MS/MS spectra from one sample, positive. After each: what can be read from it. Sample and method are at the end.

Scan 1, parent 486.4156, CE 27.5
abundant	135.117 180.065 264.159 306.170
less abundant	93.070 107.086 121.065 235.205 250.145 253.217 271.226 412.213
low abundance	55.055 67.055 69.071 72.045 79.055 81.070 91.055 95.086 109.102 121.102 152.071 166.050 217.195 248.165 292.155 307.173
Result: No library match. No formula scored well. Low-mass fragments fit 135.117 C10H15+, 121.065 C8H9O+, 107.086 C8H11+, 93.070 C7H9+.

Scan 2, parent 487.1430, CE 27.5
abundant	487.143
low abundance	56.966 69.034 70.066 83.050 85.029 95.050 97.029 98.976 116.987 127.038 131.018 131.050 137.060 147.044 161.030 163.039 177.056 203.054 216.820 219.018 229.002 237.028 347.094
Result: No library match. No formula scored well. Low-mass fragments fit 97.029 C5H5O2+, 95.050 C6H7O+, 85.029 C4H5O2+, 83.050 C5H7O+, 70.066 C4H8N+. Possible markers: 70.066 (proline immonium).

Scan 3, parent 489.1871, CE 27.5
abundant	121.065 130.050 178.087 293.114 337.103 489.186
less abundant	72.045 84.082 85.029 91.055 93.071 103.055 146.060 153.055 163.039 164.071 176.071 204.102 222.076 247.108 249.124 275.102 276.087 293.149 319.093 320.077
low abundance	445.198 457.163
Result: Tentative composition C24H29N2O9+.
Peak formulas, by exact mass: 489.186 C24H29N2O9+ (precursor); 457.163 C23H25N2O8+ loss of CH4O; 445.198 C23H29N2O7+ loss of CO2; 337.103 C15H17N2O7+; 320.077 C15H14NO7+; 319.093 C15H15N2O6+; 293.114 C14H17N2O5+; 276.087 C14H14NO5+; 275.102 C14H15N2O4+; 249.124 C13H17N2O3+; 247.108 C13H15N2O3+; 222.076 C11H12NO4+; 204.102 C12H14NO2+; 178.087 C10H12NO2+; 176.071 C10H10NO2+; 164.071 C9H10NO2+; 163.039 C9H7O3+; 153.055 C8H9O3+; 146.060 C9H8NO+; 130.050 C5H8NO3+; 121.065 C8H9O+; 103.055 C8H7+; 93.071 C7H9+; 91.055 C7H7+; 85.029 C4H5O2+; 84.082 C5H10N+; 72.045 C3H6NO+

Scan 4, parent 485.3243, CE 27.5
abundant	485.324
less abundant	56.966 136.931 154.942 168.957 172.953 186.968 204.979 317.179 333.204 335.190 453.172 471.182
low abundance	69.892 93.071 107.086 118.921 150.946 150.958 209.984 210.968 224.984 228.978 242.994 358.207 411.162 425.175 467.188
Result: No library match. No formula scored well. Low-mass fragments fit 107.086 C8H11+, 93.071 C7H9+.

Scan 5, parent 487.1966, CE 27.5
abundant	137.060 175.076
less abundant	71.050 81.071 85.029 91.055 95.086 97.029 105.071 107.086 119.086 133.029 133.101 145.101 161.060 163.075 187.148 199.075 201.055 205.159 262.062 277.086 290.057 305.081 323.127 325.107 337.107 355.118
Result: Tentative composition C26H31O9+.
Peak formulas, by exact mass: 355.118 C20H19O6+; 337.107 C20H17O5+; 325.107 C19H17O5+; 277.086 C18H13O3+; 205.159 C14H21O+; 201.055 C12H9O3+; 199.075 C13H11O2+; 187.148 C14H19+; 175.076 C11H11O2+; 163.075 C10H11O2+; 161.060 C10H9O2+; 145.101 C11H13+; 137.060 C8H9O2+; 133.101 C10H13+; 133.029 C8H5O2+; 119.086 C9H11+; 107.086 C8H11+; 105.071 C8H9+; 97.029 C5H5O2+; 95.086 C7H11+; 91.055 C7H7+; 85.029 C4H5O2+; 81.071 C6H9+; 71.050 C4H7O+

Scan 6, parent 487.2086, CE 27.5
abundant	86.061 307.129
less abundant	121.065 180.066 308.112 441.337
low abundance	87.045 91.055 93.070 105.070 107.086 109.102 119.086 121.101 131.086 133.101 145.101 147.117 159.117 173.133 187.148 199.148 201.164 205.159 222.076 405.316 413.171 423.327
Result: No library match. Formula candidates: C25H31N2O8+ (83% of fragment height). Low-mass fragments fit 121.065 C8H9O+, 86.061 C4H8NO+.

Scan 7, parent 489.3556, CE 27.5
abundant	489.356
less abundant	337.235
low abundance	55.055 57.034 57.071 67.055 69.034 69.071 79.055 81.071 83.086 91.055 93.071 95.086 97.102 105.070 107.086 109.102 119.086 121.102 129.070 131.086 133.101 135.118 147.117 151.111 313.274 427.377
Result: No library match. Formula candidates: C28H50NaO5+ (68% of fragment height). Low-mass fragments fit 147.117 C11H15+, 135.118 C10H15+, 131.086 C10H11+, 129.070 C10H9+, 121.102 C9H13+, 119.086 C9H11+, 109.102 C8H13+, 107.086 C8H11+, 105.070 C8H9+, 97.102 C7H13+, 95.086 C7H11+, 93.071 C7H9+, 91.055 C7H7+, 81.071 C6H9+, 79.055 C6H7+, 69.034 C4H5O+.

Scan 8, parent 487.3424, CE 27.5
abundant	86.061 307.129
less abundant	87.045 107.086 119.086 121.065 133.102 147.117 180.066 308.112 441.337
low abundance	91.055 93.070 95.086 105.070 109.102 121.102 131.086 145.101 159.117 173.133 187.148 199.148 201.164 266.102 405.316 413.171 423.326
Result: Tentative composition C30H47O5+. Some main peaks are unassigned, so the spectrum may be mixed.

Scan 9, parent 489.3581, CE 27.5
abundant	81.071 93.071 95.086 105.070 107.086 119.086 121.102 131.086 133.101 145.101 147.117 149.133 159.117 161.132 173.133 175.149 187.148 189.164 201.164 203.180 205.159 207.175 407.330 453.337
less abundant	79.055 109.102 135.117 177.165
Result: Likely formula C30H48O5 ([M+H]+, ion C30H49O5+).
Possible structures for C30H48O5 [M+H]+ (probability): 11% euscaphic acid, CC1CCC2(C(=O)O)CCC3(C)C(=CCC4C5(C)CC(O)C(O)C(C)(C)C5CCC43C)C2C1(C)O; 9% Asiatic Acid, CC1CCC2(C(=O)O)CCC3(C)C(=CCC4C5(C)CC(O)C(O)C(C)(CO)C5CCC43C)C2C1C; 5% CC1CC(C(=O)O)C2CCC3(C)C(=CCC4C5(C)CC(O)C(O)C(C)(CO)C5CCC43C)C2C1C; 3% CC1CCC2(C(=O)O)CCC3(C)C(=CCC4C5(C)CCC(O)(O)C(C)(CO)C5CCC43C)C2C1C; 3% arjunic acid, CC1(C)CCC2(C(=O)O)CCC3(C)C(=CCC4C5(C)CC(O)C(O)C(C)(C)C5CCC43C)C2C1O; 69% something else
Peak formulas, by exact mass: 453.337 C30H45O3+ loss of 2 H2O; 207.175 C14H23O+; 205.159 C14H21O+; 203.180 C15H23+; 201.164 C15H21+; 189.164 C14H21+; 187.148 C14H19+; 177.165 C13H21+; 175.149 C13H19+; 173.133 C13H17+; 161.132 C12H17+; 159.117 C12H15+; 149.133 C11H17+; 147.117 C11H15+; 145.101 C11H13+; 135.117 C10H15+; 133.101 C10H13+; 131.086 C10H11+; 121.102 C9H13+; 119.086 C9H11+; 109.102 C8H13+; 107.086 C8H11+; 105.070 C8H9+; 95.086 C7H11+; 93.071 C7H9+; 81.071 C6H9+; 79.055 C6H7+

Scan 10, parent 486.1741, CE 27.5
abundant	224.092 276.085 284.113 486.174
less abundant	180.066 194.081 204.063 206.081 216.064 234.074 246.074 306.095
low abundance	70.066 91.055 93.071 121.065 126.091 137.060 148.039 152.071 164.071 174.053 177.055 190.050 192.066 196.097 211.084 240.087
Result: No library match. Formula candidates: C18H33NO12P+ (100% of fragment height); C23H29NNaO9+ (100% of fragment height).

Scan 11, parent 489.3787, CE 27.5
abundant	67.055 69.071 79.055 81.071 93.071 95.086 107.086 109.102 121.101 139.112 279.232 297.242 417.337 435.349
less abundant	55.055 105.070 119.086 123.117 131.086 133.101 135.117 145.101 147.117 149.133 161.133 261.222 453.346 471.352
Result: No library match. Formula candidates: C27H53O7+ (78% of fragment height). If right, neutral C27H52O7, [M+H]+. Assuming C27H53O7+: peaks explained: 435.349 C27H47O4+, 417.337 C27H45O3+, 297.242 C18H33O3+, 261.222 C18H29O+, 161.133 C12H17+, 149.133 C11H17+, 147.117 C11H15+, 145.101 C11H13+, 139.112 C9H15O+, 135.117 C10H15+, 133.101 C10H13+, 131.086 C10H11+, 123.117 C9H15+, 121.101 C9H13+, 119.086 C9H11+, 109.102 C8H13+, 107.086 C8H11+, 105.070 C8H9+, 95.086 C7H11+, 93.071 C7H9+, 81.071 C6H9+, 79.055 C6H7+, 69.071 C5H9+, 67.055 C5H7+, 55.055 C4H7+. Losses from the precursor: 3 H2O to 435.349.

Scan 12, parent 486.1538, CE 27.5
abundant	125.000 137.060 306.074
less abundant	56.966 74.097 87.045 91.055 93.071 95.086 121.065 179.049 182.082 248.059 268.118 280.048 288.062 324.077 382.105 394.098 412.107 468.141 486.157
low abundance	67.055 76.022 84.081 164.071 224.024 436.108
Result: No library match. No formula scored well. Low-mass fragments fit 121.065 C8H9O+, 95.086 C7H11+, 93.071 C7H9+, 91.055 C7H7+, 87.045 C4H7O2+.

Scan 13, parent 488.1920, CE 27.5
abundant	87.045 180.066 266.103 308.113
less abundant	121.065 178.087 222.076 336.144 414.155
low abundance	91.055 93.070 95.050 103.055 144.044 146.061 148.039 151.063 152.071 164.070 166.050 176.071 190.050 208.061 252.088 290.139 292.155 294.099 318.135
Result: Likely formula C25H29NO9 ([M+H]+, ion C25H30NO9+).
Peak formulas, by exact mass: 414.155 C22H24NO7+ loss of C3H6O2; 336.144 C17H22NO6+; 308.113 C15H18NO6+; 266.103 C13H16NO5+; 222.076 C11H12NO4+; 180.066 C9H10NO3+; 178.087 C10H12NO2+; 166.050 C8H8NO3+; 121.065 C8H9O+; 93.070 C7H9+; 87.045 C4H7O2+

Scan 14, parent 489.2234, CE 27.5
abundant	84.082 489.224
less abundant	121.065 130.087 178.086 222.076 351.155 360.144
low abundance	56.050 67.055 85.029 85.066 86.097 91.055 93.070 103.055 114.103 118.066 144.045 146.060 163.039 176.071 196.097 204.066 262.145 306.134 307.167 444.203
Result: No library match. Formula candidates: C25H33N2O8+ (91% of fragment height). Assuming C25H33N2O8+: main product ions: 360.144 C19H22NO6+, 351.155 C17H23N2O6+, 222.076 C11H12NO4+, 178.086 C10H12NO2+, 146.060 C9H8NO+, 130.087 C6H12NO2+, 121.065 C8H9O+, 103.055 C8H7+, 93.070 C7H9+, 86.097 C5H12N+, 84.082 C5H10N+.

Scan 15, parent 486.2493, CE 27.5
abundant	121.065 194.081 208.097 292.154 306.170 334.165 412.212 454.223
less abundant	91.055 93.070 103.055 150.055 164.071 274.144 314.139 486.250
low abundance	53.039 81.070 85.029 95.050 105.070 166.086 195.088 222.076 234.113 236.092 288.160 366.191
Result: Tentative composition C27H36NO7+.
Peak formulas, by exact mass: 486.250 C27H36NO7+ (precursor); 454.223 C26H32NO6+ loss of CH4O; 412.212 C24H30NO5+ loss of C3H6O2; 334.165 C18H24NO5+; 314.139 C18H20NO4+; 306.170 C17H24NO4+; 292.154 C16H22NO4+; 274.144 C16H20NO3+; 222.076 C11H12NO4+; 208.097 C11H14NO3+; 194.081 C10H12NO3+; 164.071 C9H10NO2+; 150.055 C8H8NO2+; 121.065 C8H9O+; 103.055 C8H7+; 93.070 C7H9+; 91.055 C7H7+

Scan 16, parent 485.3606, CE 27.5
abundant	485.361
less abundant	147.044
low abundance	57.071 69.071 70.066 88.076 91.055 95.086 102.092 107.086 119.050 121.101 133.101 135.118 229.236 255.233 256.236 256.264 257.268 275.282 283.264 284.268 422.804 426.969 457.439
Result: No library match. No formula scored well. Low-mass fragments fit 135.118 C10H15+, 133.101 C10H13+, 121.101 C9H13+, 107.086 C8H11+, 102.092 C5H12NO+, 95.086 C7H11+, 91.055 C7H7+, 88.076 C4H10NO+, 69.071 C5H9+. Possible markers: 91.055 (benzyl or tropylium).

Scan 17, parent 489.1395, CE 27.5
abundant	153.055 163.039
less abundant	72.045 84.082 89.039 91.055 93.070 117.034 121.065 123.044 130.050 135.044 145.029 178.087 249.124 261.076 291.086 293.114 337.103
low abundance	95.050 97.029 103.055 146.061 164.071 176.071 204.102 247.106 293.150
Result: Likely formula C24H24O11 ([M+H]+, ion C24H25O11+).
Peak formulas, by exact mass: 291.086 C15H15O6+; 261.076 C14H13O5+; 163.039 C9H7O3+; 153.055 C8H9O3+; 145.029 C9H5O2+; 135.044 C8H7O2+; 123.044 C7H7O2+; 121.065 C8H9O+; 117.034 C8H5O+; 103.055 C8H7+; 97.029 C5H5O2+; 93.070 C7H9+; 91.055 C7H7+; 89.039 C7H5+

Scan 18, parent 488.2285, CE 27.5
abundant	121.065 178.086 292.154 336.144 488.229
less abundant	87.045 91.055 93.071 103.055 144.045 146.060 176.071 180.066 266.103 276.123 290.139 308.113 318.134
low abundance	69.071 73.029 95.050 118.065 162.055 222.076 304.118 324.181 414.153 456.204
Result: Likely formula C26H33NO8 ([M+H]+, ion C26H34NO8+).
Peak formulas, by exact mass: 488.229 C26H34NO8+ (precursor); 456.204 C25H30NO7+ loss of CH4O; 336.144 C17H22NO6+; 324.181 C17H26NO5+; 318.134 C17H20NO5+; 308.113 C15H18NO6+; 304.118 C16H18NO5+; 292.154 C16H22NO4+; 290.139 C16H20NO4+; 276.123 C15H18NO4+; 266.103 C13H16NO5+; 222.076 C11H12NO4+; 180.066 C9H10NO3+; 178.086 C10H12NO2+; 176.071 C10H10NO2+; 162.055 C9H8NO2+; 146.060 C9H8NO+; 144.045 C9H6NO+; 121.065 C8H9O+; 118.065 C8H8N+; 103.055 C8H7+; 95.050 C6H7O+; 93.071 C7H9+; 91.055 C7H7+; 87.045 C4H7O2+; 73.029 C3H5O2+; 69.071 C5H9+

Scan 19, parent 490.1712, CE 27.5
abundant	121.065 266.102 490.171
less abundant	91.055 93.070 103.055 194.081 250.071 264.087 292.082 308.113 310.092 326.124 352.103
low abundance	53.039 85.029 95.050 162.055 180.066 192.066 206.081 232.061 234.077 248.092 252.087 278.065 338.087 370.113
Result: Tentative composition C24H28NO10+.
Peak formulas, by exact mass: 490.171 C24H28NO10+ (precursor); 352.103 C16H18NO8+; 326.124 C15H20NO7+; 310.092 C14H16NO7+; 308.113 C15H18NO6+; 292.082 C14H14NO6+; 266.102 C13H16NO5+; 264.087 C13H14NO5+; 252.087 C12H14NO5+; 250.071 C12H12NO5+; 248.092 C13H14NO4+; 234.077 C12H12NO4+; 232.061 C12H10NO4+; 194.081 C10H12NO3+; 180.066 C9H10NO3+; 162.055 C9H8NO2+; 121.065 C8H9O+; 103.055 C8H7+; 95.050 C6H7O+; 93.070 C7H9+; 91.055 C7H7+; 53.039 C4H5+

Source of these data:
Study organism: Osmanthus fragrans
Mass spectrometer: Q Exactive
Dataset: Reference metabolome of Osmanthus fragrans, several tissues, redundant spectra removed
